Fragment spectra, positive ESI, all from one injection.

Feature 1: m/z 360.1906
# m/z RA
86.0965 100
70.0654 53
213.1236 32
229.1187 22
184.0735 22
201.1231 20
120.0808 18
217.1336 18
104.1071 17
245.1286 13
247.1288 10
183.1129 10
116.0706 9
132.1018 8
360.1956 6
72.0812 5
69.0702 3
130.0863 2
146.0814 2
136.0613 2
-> Tentatively Phe-Pro-Pro, NC(Cc1ccccc1)C(=O)N1CCCC1C(=O)N1CCCC1C(=O)O or a related isomer (C19H25N3O4, [M+H]+). Class: Polypeptides. This scan alone may not settle the call. Retention 118 s.
Possible structures for C19H25N3O4 [M+H]+ (probability): Phe-Pro-Pro, NC(Cc1ccccc1)C(=O)N1CCCC1C(=O)N1CCCC1C(=O)O: 0.64 | other: 0.36
Annotated peaks: 360.1956: C19H26N3O4+ (precursor) | 245.1286: C14H17N2O2+ loss of C5H9NO2 | 229.1187: C10H17N2O4+ loss of C9H9N | 217.1336: C13H17N2O+ loss of C6H9NO3 | 213.1236: C10H17N2O3+ loss of C9H9NO | 201.1231: C9H17N2O3+ loss of C10H9NO | 184.0735: C9H12O4+• | 183.1129: C9H15N2O2+ loss of C10H11NO2 | 132.1018: C6H14NO2+ | 120.0808: C8H10N+ | 116.0706: C5H10NO2+ | 104.1071: C5H14NO+ | 86.0965: C5H12N+ | 72.0812: C4H10N+ | 70.0654: C4H8N+

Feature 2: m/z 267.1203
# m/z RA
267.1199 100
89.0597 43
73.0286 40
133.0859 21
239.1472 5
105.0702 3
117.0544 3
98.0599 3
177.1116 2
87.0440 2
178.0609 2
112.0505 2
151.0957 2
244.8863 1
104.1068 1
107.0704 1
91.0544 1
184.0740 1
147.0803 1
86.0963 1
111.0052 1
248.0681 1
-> Ion formula probably C12H20NaO5+. This scan alone may not settle the call. Retention 119 s.
Annotated peaks: 267.1199: C12H20NaO5+ (precursor) | 177.1116: C8H17O4+ loss of C4H3NaO | 133.0859: C6H13O3+ loss of C6H7NaO2 | 117.0544: C5H9O3+ loss of C7H11NaO2 | 105.0702: C8H9+ loss of C4H11NaO5 | 89.0597: C4H9O2+ loss of C8H11NaO3 | 87.0440: C4H7O2+ loss of C8H13NaO3 | 73.0286: C3H5O2+ loss of C9H15NaO3

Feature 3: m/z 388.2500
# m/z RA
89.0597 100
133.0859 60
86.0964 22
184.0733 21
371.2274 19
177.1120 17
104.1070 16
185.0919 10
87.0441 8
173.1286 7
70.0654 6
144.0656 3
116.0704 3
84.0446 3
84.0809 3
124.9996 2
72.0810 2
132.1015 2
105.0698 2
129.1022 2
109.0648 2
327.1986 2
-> Low-mass fragments fit 104.1070 C5H14NO+, 89.0597 C4H9O2+, 87.0441 C4H7O2+, 86.0964 C5H12N+, 70.0654 C4H8N+. Commonly read as 104.1070 (choline), 89.0597 (polyethylene glycol unit), though other structures fit. Ranked ion formulas (unconfirmed): C20H38NO4S+, score 0.43. Retention 119 s.

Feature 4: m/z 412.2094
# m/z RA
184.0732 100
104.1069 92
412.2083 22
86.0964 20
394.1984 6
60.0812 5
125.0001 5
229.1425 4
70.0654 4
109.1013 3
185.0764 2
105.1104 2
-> A weak lead: LPC 9:1;O, C17H34NO8P, [M+H]+. Retention 120 s.
Annotated peaks: 412.2083: C17H35NO8P+ (precursor) | 394.1984: C17H33NO7P+ loss of H2O | 184.0732: C5H15NO4P+ | 125.0001: C2H6O4P+ | 104.1069: C5H14NO+ | 86.0964: C5H12N+ | 60.0812: C3H10N+

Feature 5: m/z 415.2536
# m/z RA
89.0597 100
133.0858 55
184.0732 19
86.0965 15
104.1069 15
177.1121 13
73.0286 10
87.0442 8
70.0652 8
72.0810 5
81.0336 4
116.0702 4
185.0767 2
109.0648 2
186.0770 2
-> Low-mass fragments fit 104.1069 C5H14NO+, 89.0597 C4H9O2+, 87.0442 C4H7O2+, 86.0965 C5H12N+, 73.0286 C3H5O2+, 70.0652 C4H8N+. Commonly read as 89.0597 (polyethylene glycol unit), though other structures fit. Ranked ion formulas (unconfirmed): C19H35N4O6+, score 0.09. Retention 120 s.

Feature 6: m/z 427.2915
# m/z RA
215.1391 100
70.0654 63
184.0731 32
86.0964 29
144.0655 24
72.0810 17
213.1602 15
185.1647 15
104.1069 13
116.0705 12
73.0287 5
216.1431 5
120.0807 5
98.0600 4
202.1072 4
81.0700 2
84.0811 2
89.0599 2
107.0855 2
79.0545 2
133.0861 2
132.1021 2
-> Low-mass fragments fit 144.0655 C6H10NO3+, 116.0705 C5H10NO2+, 104.1069 C5H14NO+, 86.0964 C5H12N+, 73.0287 C3H5O2+, 72.0810 C4H10N+, 70.0654 C4H8N+. Commonly read as 70.0654 (proline immonium), though other structures fit. Retention 120 s.

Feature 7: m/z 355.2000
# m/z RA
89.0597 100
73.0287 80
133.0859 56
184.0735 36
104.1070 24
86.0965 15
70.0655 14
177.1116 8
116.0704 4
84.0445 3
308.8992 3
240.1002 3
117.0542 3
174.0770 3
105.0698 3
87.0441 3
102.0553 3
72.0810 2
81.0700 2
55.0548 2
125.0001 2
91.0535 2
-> Low-mass fragments fit 104.1070 C5H14NO+, 89.0597 C4H9O2+, 86.0965 C5H12N+, 73.0287 C3H5O2+, 70.0655 C4H8N+. Commonly read as 104.1070 (choline), 89.0597 (polyethylene glycol unit), though other structures fit. Retention 121 s.

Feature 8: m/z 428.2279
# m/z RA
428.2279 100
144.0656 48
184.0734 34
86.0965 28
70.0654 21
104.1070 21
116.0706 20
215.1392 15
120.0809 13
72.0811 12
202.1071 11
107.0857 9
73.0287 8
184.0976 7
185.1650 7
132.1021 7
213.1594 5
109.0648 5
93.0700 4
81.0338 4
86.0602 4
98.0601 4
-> Low-mass fragments fit 144.0656 C6H10NO3+, 132.1021 C6H14NO2+, 120.0809 C8H10N+, 116.0706 C5H10NO2+, 107.0857 C8H11+, 104.1070 C5H14NO+, 93.0700 C7H9+, 86.0965 C5H12N+, 86.0602 C4H8NO+, 81.0338 C5H5O+, 73.0287 C3H5O2+, 72.0811 C4H10N+, 70.0654 C4H8N+. Commonly read as 120.0809 (phenylalanine immonium), 104.1070 (choline), 70.0654 (proline immonium), though other structures fit. Retention 121 s.

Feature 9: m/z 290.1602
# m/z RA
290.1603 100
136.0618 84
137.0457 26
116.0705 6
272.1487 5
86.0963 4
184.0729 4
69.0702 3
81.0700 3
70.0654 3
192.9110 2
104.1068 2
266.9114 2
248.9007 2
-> Ion formula probably C14H20N5O2+. Retention 122 s.
Annotated peaks: 290.1603: C14H20N5O2+ (precursor) | 137.0457: C5H5N4O+ loss of C9H15NO | 136.0618: C5H6N5+ loss of C9H14O2 | 116.0705: C5H10NO2+ loss of C9H10N4 | 86.0963: C5H12N+ | 69.0702: C5H9+

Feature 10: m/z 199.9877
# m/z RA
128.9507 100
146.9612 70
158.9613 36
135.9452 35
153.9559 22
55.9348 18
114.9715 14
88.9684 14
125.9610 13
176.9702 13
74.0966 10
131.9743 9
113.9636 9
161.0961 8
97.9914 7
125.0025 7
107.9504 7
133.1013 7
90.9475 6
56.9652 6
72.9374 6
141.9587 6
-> Likely inorganic or metal-containing ion. Retention 123 s.

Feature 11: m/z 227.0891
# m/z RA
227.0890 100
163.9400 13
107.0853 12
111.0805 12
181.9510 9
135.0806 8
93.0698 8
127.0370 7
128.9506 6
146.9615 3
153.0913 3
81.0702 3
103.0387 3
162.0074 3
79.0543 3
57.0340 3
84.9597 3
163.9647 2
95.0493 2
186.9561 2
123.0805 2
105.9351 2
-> Low-mass fragments fit 111.0805 C7H11O+, 103.0387 C4H7O3+, 81.0702 C6H9+, 57.0340 C3H5O+. Retention 123 s.

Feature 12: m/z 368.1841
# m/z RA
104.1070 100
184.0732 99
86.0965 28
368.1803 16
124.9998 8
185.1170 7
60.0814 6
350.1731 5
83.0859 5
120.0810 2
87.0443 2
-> Ranked ion formulas (unconfirmed): C22H26NO4+, score 0.87; C15H31NO7P+, score 0.11. Assuming C22H26NO4+: fragments: 350.1731 C22H24NO3+, 185.1170 C10H17O3+, 104.1070 C5H14NO+, 86.0965 C5H12N+, 83.0859 C6H11+, 60.0814 C3H10N+. Retention 124 s.

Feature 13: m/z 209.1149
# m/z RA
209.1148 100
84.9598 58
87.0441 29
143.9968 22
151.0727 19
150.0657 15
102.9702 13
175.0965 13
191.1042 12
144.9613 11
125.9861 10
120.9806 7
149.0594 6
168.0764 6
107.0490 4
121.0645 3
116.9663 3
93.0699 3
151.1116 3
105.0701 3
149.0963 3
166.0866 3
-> Ion formula probably C10H18NaO3+. This ion alone may not settle the call. Retention 125 s.

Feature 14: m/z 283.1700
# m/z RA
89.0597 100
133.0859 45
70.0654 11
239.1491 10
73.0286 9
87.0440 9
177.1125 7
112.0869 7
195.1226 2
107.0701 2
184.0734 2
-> Low-mass fragments fit 89.0597 C4H9O2+, 87.0440 C4H7O2+, 73.0286 C3H5O2+, 70.0654 C4H8N+. Commonly read as 89.0597 (polyethylene glycol unit), though other structures fit. Retention 126 s.

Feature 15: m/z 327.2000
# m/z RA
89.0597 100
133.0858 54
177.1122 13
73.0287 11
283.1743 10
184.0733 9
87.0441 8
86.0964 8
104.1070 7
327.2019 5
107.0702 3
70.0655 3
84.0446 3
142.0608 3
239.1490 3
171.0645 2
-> [M+H]+ of C14H30O8, probably heptaethylene glycol, OCCOCCOCCOCCOCCOCCOCCO. Retention 127 s.
Possible structures for C14H30O8 [M+H]+ (probability): heptaethylene glycol, OCCOCCOCCOCCOCCOCCOCCO: 0.72 | other: 0.28
Annotated peaks: 327.2019: C14H31O8+ (precursor) | 283.1743: C12H27O7+ loss of C2H4O | 177.1122: C8H17O4+ (*CCOCCOCCOCCO) | 133.0858: C6H13O3+ (*CCOCCOCCO) | 89.0597: C4H9O2+ (*CCOCCO) | 87.0441: C4H7O2+ | 73.0287: C3H5O2+

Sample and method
Source given for the study: environmental samples
Instrument: Q Exactive
Preparation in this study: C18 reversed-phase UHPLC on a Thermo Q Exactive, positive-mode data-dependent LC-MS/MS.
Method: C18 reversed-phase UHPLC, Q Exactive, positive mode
Project: EMP 500 Metabolomics
